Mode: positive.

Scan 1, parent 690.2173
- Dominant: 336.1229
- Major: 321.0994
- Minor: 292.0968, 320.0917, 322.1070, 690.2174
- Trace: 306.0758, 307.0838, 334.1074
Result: Tentative formulas, best first: C36H36NO13+, score 0.45. Energy setting: 27.5.

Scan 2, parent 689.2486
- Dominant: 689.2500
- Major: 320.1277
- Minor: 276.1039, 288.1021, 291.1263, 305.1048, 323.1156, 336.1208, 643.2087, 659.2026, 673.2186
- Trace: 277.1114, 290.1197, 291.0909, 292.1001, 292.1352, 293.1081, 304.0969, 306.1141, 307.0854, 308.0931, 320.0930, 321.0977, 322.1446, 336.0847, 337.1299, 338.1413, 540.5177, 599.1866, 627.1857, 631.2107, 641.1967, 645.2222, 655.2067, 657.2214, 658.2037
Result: Neutral losses: CH4O to 657.2214, C2H6O to 643.2087. Energy setting: 27.5.

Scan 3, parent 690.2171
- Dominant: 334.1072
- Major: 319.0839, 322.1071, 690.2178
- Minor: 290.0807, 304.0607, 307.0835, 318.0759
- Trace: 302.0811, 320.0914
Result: Tentative formulas, best first: C36H36NO13+, score 0.39. Energy setting: 27.5.

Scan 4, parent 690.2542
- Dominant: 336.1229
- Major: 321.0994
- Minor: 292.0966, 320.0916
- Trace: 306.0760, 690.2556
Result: Tentative formulas, best first: C37H40NO12+, score 0.53. Under C37H40NO12+: peaks explained: 336.1229 C20H18NO4+, 320.0916 C19H14NO4+, 292.0966 C18H14NO3+. Energy setting: 27.5.

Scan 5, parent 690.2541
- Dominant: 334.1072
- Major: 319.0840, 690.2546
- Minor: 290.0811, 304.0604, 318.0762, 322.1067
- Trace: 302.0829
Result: Tentative formulas, best first: C37H40NO12+, score 0.56. Under C37H40NO12+: fragment formulas: 334.1072 C20H16NO4+, 322.1067 C19H16NO4+, 318.0762 C19H12NO4+, 304.0604 C18H10NO4+, 290.0811 C18H12NO3+. Energy setting: 27.5.

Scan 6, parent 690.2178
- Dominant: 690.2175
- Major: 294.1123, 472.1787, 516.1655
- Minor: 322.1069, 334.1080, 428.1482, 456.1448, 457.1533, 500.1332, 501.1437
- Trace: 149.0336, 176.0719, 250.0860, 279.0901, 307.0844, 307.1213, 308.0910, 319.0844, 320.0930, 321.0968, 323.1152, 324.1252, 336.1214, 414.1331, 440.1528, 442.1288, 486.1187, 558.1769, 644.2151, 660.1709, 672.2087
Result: Tentative composition C36H36NO13+. Likely class: Cinnamic acids and derivatives. Confidence 0.58. Energy setting: 27.5.
Peak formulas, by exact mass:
  279.0901: C17H13NO3+•
  294.1123: C18H16NO3+
  320.0930: C19H14NO4+
  321.0968: C16H17O7+
  322.1069: C19H16NO4+
  334.1080: C20H16NO4+
  428.1482: C26H22NO5+
  456.1448: C27H22NO6+
  457.1533: C27H23NO6+•
  486.1187: C27H20NO8+
  500.1332: C28H22NO8+ (C8H14O5 lost)
  501.1437: C28H23NO8+•
  516.1655: C29H26NO8+ (C7H10O5 lost)
  558.1769: C31H28NO9+ (C5H8O4 lost)
  644.2151: C35H34NO11+ (CH2O2 lost)
  690.2175: C36H36NO13+ precursor

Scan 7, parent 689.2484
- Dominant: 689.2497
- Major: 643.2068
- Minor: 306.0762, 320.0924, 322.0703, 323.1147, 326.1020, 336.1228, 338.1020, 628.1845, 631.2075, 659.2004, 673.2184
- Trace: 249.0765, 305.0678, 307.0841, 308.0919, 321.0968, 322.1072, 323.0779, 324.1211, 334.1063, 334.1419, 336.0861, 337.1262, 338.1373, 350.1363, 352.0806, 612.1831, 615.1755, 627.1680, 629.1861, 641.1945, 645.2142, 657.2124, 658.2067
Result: Neutral losses: C2H6O to 643.2068. Tentative formulas, best first: C40H37N2O9+, score 0.10. Energy setting: 27.5.

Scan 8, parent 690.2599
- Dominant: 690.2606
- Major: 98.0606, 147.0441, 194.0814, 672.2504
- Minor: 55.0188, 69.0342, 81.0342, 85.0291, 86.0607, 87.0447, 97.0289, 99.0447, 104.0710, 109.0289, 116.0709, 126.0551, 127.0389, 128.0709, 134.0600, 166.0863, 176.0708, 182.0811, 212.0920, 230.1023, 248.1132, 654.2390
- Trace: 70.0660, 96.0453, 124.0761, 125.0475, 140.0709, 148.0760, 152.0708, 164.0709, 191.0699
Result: Tentative composition C30H44NO17+. Confidence 0.83. Energy setting: 27.5.
Peak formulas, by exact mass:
  55.0188: C3H3O+
  69.0342: C4H5O+
  70.0660: C4H8N+
  81.0342: C5H5O+
  85.0291: C4H5O2+
  86.0607: C4H8NO+
  87.0447: C4H7O2+
  96.0453: C5H6NO+
  97.0289: C5H5O2+
  98.0606: C5H8NO+
  99.0447: C5H7O2+
  104.0710: C4H10NO2+
  109.0289: C6H5O2+
  116.0709: C5H10NO2+
  124.0761: C7H10NO+
  126.0551: C6H8NO2+
  127.0389: C6H7O3+
  128.0709: C6H10NO2+
  134.0600: C8H8NO+
  140.0709: C7H10NO2+
  147.0441: C9H7O2+
  148.0760: C9H10NO+
  152.0708: C8H10NO2+
  164.0709: C9H10NO2+
  166.0863: C9H12NO2+
  176.0708: C10H10NO2+
  182.0811: C9H12NO3+
  191.0699: C11H11O3+
  194.0814: C10H12NO3+
  212.0920: C10H14NO4+
  230.1023: C10H16NO5+
  248.1132: C10H18NO6+
  654.2390: C30H40NO15+ (2 H2O lost)
  672.2504: C30H42NO16+ (H2O lost)
  690.2606: C30H44NO17+ precursor

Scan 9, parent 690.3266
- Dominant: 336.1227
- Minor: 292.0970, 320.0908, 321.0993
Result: Tentative formulas, best first: C39H48NO10+, score 0.43. Energy setting: 27.5.

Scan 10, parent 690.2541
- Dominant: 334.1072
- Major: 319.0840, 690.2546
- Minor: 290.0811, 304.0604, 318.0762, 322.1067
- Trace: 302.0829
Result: Tentative formulas, best first: C37H40NO12+, score 0.56. Under C37H40NO12+: fragment formulas: 334.1072 C20H16NO4+, 322.1067 C19H16NO4+, 318.0762 C19H12NO4+, 304.0604 C18H10NO4+, 290.0811 C18H12NO3+. Energy setting: 27.5.

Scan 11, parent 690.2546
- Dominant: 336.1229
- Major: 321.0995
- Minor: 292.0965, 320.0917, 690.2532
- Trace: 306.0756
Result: Tentative formulas, best first: C37H40NO12+, score 0.53. Under C37H40NO12+: fragment formulas: 336.1229 C20H18NO4+, 320.0917 C19H14NO4+, 292.0965 C18H14NO3+. Energy setting: 27.5.

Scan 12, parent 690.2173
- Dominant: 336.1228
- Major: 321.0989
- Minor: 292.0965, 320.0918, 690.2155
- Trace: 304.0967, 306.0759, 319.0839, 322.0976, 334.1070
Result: Tentative formulas, best first: C36H36NO13+, score 0.45. Energy setting: 27.5.

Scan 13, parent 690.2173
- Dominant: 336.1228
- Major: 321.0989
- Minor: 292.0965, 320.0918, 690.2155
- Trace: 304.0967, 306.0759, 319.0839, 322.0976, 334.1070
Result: Tentative formulas, best first: C36H36NO13+, score 0.45. Energy setting: 27.5.

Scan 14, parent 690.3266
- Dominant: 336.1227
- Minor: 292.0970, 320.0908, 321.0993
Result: Tentative formulas, best first: C39H48NO10+, score 0.43. Energy setting: 27.5.

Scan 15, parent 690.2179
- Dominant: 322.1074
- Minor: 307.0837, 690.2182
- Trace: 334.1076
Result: Tentative formulas, best first: C36H36NO13+, score 0.51. Energy setting: 27.5.

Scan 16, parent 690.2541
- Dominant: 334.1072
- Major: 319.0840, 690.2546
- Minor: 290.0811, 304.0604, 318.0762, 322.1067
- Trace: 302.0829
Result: Tentative formulas, best first: C37H40NO12+, score 0.56. Under C37H40NO12+: assigned ions: 334.1072 C20H16NO4+, 322.1067 C19H16NO4+, 318.0762 C19H12NO4+, 304.0604 C18H10NO4+, 290.0811 C18H12NO3+. Energy setting: 27.5.

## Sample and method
Species named by the depositors: Coptis chinensis
Acquired on: Q Exactive
Title: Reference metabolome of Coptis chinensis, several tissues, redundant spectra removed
